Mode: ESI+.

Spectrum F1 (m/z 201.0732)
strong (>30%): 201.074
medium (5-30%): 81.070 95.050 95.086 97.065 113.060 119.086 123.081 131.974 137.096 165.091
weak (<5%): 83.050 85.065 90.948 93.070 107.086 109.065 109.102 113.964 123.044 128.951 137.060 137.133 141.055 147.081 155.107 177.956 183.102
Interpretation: Fragment formulas: 113.060 C6H9O2+, 97.065 C6H9O+, 95.050 C6H7O+, 81.070 C6H9+. Best ion formula, uncertain: C7H14NaO5+. Retention time: 1.7 min.

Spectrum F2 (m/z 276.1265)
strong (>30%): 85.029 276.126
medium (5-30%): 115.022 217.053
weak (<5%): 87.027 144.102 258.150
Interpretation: Losses from the precursor: C3H9N to 217.053. Best ion formula, uncertain: C12H22NO4S+. Estimated probability 0.88. Retention time: 1.8 min.

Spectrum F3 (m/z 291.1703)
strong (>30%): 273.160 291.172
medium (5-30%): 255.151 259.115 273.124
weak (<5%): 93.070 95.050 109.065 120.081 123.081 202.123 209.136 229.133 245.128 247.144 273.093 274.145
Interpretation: Ion formula C16H23N2O3+; adduct and structure open. Retention time: 2.0 min.

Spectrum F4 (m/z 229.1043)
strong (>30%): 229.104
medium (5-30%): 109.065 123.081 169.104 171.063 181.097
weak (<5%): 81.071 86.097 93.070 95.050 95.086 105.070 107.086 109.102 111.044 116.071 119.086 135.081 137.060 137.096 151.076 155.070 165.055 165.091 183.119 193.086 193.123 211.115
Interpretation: By mass alone: 119.086 C9H11+, 105.070 C8H9+, 93.070 C7H9+. Retention time: 1.8 min.

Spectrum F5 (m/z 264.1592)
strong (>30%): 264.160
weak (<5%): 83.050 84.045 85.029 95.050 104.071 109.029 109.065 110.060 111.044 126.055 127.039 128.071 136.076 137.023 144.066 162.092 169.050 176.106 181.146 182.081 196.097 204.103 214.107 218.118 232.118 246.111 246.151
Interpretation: Losses from the precursor: C2H6O to 218.118, C5H8 to 196.097. Best ion formula, uncertain: C15H22NO3+. A better scan would help confirm this. Estimated probability 0.80. Retention time: 1.4 min.

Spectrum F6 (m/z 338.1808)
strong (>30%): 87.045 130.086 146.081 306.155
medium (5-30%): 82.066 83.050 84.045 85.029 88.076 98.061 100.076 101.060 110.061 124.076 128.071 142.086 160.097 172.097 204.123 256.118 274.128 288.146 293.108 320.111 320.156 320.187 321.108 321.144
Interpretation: Main product ions: 160.097 C7H14NO3+, 146.081 C6H12NO3+, 130.086 C6H12NO2+, 87.045 C4H7O2+. Likely formula C14H27NO8 ([M+H]+, ion C14H28NO8+). Estimated probability 0.99. Retention time: 2.1 min.

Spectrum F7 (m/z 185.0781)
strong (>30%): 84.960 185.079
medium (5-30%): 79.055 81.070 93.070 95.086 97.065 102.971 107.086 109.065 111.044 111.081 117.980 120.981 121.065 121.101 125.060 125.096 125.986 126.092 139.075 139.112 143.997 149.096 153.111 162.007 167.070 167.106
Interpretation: Best ion formula, uncertain: C7H14NaO4+. The call may need more than this one scan. Some main peaks are unassigned, so the spectrum may be mixed. Retention time: 1.7 min.

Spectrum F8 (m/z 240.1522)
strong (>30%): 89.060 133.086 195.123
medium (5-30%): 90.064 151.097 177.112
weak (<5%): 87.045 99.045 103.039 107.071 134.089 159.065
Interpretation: [M+H]+ of C10H22O6, probably pentaethylene glycol, OCCOCCOCCOCCOCCO. What was isolated is the M+1 isotope of that ion. Estimated probability 0.83. Retention time: 1.7 min.

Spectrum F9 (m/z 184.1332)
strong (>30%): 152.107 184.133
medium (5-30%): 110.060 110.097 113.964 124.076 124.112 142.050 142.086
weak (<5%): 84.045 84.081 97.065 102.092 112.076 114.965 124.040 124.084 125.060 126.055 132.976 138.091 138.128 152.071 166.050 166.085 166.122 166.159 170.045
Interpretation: Losses from the precursor: CH4O to 152.107, C2H4O2 to 124.112. Fragment formulas: 152.107 C9H14NO+, 124.112 C8H14N+, 124.076 C7H10NO+, 110.097 C7H12N+. Likely formula C10H17NO2 ([M+H]+, ion C10H18NO2+). Estimated probability 0.86. Retention time: 1.8 min.

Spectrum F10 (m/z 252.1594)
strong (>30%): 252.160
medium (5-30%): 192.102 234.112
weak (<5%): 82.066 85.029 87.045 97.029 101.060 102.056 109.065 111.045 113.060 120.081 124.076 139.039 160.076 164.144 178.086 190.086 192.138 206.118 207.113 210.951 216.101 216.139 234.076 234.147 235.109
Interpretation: Main product ions: 178.086 C10H12NO2+, 164.144 C11H18N+, 139.039 C7H7O3+, 102.056 C4H8NO2+, 101.060 C5H9O2+, 85.029 C4H5O2+. Likely formula C14H21NO3 ([M+H]+, ion C14H22NO3+). Retention time: 1.5 min.

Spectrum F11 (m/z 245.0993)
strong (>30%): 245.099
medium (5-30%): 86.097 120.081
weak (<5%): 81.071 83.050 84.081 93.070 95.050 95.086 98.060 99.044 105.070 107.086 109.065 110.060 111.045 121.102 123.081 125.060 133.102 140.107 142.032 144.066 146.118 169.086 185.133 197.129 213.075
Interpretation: Losses from the precursor: CH4O to 213.075. By mass alone: 120.081 C8H10N+, 105.070 C8H9+, 81.071 C6H9+. Commonly read as 120.081 (phenylalanine immonium), though other structures fit. Retention time: 1.6 min.

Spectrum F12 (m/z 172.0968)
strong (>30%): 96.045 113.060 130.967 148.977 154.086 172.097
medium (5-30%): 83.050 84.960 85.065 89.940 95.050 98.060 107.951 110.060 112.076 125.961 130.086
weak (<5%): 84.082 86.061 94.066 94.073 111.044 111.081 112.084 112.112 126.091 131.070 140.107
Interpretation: Losses from the precursor: H2O to 154.086, C2H4O2 to 112.076. Main product ions: 154.086 C8H12NO2+, 113.060 C6H9O2+, 112.076 C6H10NO+, 96.045 C5H6NO+. Best ion formula, uncertain: C8H14NO3+. Estimated probability 0.62. Retention time: 2.0 min.

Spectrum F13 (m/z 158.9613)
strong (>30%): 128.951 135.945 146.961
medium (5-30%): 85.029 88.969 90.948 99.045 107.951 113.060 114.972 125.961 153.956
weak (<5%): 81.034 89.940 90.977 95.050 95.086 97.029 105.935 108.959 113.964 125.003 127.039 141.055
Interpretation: Likely inorganic or metal-containing ion. Estimated probability 0.80. Retention time: 1.7 min.

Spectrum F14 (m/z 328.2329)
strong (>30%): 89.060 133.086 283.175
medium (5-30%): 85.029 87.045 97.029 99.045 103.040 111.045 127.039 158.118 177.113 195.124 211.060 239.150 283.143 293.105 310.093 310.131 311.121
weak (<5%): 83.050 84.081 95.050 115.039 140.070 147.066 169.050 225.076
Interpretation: Assigned ions: 177.113 C8H17O4+, 89.060 C4H9O2+, 87.045 C4H7O2+. Likely formula C14H30O7 ([M+NH4]+, ion C14H34NO7+). Likely class: Organooxygen compounds. Estimated probability 0.87. Retention time: 2.0 min.
Ranked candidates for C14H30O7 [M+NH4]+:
CCOCCOCCOCCOCCOCCOCCO (0.12)
CCC(O)COCCOCCOCCOCCOCCO (0.03)
other (0.85)

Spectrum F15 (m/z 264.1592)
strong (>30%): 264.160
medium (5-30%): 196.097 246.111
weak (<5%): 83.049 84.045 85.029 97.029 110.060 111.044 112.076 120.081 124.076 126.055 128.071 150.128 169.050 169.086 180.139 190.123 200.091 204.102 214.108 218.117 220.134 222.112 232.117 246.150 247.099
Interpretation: Losses from the precursor: H2O to 246.150, C3H6 to 222.112, C2H6O to 218.117, C5H8 to 196.097. Assigned ions: 246.150 C15H20NO2+, 196.097 C10H14NO3+. Best ion formula, uncertain: C15H22NO3+. Estimated probability 0.89. Retention time: 1.8 min.

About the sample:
Source given for the study: environmental samples
MS platform: Q Exactive
Extract: PPL solid-phase extraction
Method: positive mode
Material: seawater dissolved organic matter
Title: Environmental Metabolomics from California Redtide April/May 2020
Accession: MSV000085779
